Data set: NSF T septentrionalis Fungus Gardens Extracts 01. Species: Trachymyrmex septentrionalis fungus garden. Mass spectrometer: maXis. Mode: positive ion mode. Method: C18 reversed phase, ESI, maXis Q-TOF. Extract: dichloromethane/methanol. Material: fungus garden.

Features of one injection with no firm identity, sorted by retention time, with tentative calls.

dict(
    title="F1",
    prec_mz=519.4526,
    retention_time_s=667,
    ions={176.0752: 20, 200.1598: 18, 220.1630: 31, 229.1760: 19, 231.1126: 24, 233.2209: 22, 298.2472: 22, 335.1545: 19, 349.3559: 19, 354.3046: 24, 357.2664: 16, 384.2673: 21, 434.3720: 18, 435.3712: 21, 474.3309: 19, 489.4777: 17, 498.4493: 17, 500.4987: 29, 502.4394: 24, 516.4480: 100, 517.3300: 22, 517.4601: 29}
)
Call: Ion formula probably C30H64O4P+. Another ion of the same compound would help confirm this. Some main peaks are unassigned, so the spectrum may be mixed.

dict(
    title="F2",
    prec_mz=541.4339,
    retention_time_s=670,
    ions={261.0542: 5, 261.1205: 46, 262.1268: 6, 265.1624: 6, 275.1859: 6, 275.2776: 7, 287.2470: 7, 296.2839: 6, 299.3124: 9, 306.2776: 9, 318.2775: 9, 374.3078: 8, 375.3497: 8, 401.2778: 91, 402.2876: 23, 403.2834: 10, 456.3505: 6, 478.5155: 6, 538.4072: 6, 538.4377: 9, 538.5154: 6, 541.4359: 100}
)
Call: Ion formula probably C30H63NaO4P+. This scan alone may not settle the call.
Annotated peaks: 401.2778 = C20H43NaO4P+ (C10H20 lost) | 541.4359 = precursor

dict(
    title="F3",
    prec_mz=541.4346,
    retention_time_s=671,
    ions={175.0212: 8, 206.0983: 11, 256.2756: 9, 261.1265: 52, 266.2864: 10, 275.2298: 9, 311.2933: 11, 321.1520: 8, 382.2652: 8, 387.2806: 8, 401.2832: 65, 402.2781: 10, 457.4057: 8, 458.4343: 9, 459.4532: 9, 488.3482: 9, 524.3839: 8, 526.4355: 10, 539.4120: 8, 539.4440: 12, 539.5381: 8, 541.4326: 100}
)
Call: Ion formula probably C30H63NaO4P+. This scan alone may not settle the call.

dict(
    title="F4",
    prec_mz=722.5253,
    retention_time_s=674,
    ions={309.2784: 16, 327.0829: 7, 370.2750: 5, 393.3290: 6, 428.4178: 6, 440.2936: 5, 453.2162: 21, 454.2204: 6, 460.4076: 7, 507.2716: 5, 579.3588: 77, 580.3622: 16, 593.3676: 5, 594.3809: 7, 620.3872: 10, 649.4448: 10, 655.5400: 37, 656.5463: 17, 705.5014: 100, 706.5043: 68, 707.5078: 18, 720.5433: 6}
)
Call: Ion formula probably C45H73NO4P+. Another ion of the same compound would help confirm this.
Annotated peaks: 440.2936 = C24H43NO4P+ | 579.3588 = C36H52O4P+ (C9H21N lost) | 705.5014 = C45H70O4P+ (NH3 lost) | 706.5043 = C45H71O4P+•

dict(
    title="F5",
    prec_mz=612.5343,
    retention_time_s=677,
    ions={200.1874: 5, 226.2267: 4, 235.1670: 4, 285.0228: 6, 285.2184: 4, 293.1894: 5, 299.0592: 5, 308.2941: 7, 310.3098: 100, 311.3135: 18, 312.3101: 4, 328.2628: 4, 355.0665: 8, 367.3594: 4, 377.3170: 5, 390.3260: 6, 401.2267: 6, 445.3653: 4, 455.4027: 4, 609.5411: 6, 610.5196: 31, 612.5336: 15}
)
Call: C40H70NO3+; most likely C40H69NO3 as [M+H]+. No structure assigned.
Annotated peaks: 293.1894 = C21H25O+ | 308.2941 = C20H38NO+ | 310.3098 = C20H40NO+ | 328.2628 = C22H34NO+ | 612.5336 = precursor

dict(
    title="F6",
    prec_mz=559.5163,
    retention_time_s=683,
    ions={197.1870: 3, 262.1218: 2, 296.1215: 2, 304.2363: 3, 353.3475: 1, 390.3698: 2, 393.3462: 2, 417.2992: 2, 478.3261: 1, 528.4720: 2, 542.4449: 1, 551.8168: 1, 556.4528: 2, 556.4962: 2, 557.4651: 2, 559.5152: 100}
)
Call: Ion formula probably C34H68N2NaO2+. Another ion of the same compound would help confirm this.

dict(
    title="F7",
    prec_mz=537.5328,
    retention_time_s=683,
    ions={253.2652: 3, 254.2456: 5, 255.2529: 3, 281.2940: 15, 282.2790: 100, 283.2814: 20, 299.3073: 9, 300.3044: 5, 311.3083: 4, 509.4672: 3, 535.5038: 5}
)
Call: C34H69N2O2+; most likely C34H68N2O2 as [M+H]+. No structure assigned. This scan alone may not settle the call.
Annotated peaks: 281.2940 = C18H37N2+ | 282.2790 = C18H36NO+
Possible structures for C34H68N2O2 [M+H]+ (probability): N-[2-(hexadecanoylamino)ethyl]hexadecanamide, CCCCCCCCCCCCCCCC(=O)NCCNC(=O)CCCCCCCCCCCCCCC, p=45% | none of these, p=55%

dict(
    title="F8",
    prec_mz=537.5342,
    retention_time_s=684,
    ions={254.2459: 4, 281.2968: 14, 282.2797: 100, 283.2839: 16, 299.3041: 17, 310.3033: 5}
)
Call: [M+H]+ of C34H68N2O2; a weak lead is N-[2-(hexadecanoylamino)ethyl]hexadecanamide, CCCCCCCCCCCCCCCC(=O)NCCNC(=O)CCCCCCCCCCCCCCC or something close to it. This scan alone may not settle the call.
Annotated peaks: 282.2797 = C18H36NO+ | 299.3041 = C18H39N2O+
Possible structures for C34H68N2O2 [M+H]+ (probability): N-[2-(hexadecanoylamino)ethyl]hexadecanamide, CCCCCCCCCCCCCCCC(=O)NCCNC(=O)CCCCCCCCCCCCCCC, p=59% | none of these, p=41%

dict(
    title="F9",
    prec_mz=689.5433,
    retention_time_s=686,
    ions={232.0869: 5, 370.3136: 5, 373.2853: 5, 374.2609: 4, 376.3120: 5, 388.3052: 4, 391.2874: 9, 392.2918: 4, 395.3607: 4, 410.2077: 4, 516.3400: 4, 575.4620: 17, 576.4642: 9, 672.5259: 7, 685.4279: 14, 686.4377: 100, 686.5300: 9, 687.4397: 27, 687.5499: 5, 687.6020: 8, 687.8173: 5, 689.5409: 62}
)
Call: Ion formula probably C39H74N2NaO6+. Another ion of the same compound would help confirm this. Some main peaks are unassigned, so the spectrum may be mixed.

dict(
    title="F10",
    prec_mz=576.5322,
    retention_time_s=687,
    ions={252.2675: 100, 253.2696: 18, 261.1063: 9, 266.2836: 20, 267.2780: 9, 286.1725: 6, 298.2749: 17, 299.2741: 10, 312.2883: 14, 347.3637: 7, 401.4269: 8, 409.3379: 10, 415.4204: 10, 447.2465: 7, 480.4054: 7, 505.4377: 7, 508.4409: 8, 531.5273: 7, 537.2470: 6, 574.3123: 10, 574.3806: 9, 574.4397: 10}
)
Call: Formula candidates: C37H70NO3+ (score 0.18, explains 36%).

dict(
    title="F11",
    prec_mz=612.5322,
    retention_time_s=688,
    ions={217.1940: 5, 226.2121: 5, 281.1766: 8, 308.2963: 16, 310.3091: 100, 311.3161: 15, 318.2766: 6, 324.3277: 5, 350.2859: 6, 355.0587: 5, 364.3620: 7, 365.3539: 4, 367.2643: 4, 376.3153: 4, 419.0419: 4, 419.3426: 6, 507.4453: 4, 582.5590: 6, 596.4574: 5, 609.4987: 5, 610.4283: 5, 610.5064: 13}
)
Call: Ion formula probably C40H70NO3+. This scan alone may not settle the call.
Annotated peaks: 217.1940 = C16H25+ | 310.3091 = C20H40NO+

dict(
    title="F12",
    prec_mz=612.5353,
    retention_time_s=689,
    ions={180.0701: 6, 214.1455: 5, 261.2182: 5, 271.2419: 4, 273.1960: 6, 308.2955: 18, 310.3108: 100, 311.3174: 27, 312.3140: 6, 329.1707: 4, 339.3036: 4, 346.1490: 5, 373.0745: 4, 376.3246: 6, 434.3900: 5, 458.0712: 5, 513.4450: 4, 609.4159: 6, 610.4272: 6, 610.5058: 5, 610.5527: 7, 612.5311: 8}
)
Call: Ion formula probably C40H70NO3+.
Annotated peaks: 271.2419 = C20H31+ | 308.2955 = C20H38NO+ | 310.3108 = C20H40NO+ | 339.3036 = C25H39+ | 513.4450 = C38H57+ (C2H13NO3 lost) | 612.5311 = precursor

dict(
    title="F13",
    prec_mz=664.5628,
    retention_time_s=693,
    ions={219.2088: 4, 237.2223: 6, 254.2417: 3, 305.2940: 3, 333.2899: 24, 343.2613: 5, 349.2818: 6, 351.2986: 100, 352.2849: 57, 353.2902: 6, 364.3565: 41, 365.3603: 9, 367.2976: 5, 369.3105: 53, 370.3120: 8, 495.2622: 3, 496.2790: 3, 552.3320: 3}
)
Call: Ion formula probably C39H74N3O5+. Another ion of the same compound would help confirm this.
Annotated peaks: 333.2899 = C21H37N2O+ | 351.2986 = C21H39N2O2+ | 352.2849 = C21H38NO3+ | 364.3565 = C24H46NO+ | 369.3105 = C21H41N2O3+

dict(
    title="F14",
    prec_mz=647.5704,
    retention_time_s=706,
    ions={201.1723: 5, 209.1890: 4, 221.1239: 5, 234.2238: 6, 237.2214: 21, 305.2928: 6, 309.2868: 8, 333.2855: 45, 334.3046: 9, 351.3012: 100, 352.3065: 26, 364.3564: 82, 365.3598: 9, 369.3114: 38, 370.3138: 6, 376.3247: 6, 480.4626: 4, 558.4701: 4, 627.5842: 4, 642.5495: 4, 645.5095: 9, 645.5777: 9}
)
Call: Ion formula probably C40H75N2O4+.
Annotated peaks: 237.2214 = C16H29O+ | 351.3012 = C21H39N2O2+ | 364.3564 = C24H46NO+ | 369.3114 = C21H41N2O3+

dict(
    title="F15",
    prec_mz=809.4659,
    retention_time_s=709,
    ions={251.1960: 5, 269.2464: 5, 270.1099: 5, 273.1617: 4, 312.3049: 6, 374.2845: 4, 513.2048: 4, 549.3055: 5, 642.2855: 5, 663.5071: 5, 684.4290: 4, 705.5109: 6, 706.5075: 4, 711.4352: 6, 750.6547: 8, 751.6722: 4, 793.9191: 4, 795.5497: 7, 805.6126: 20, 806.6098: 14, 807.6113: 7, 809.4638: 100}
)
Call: Ion formula probably C41H70NaO14+. This scan alone may not settle the call.
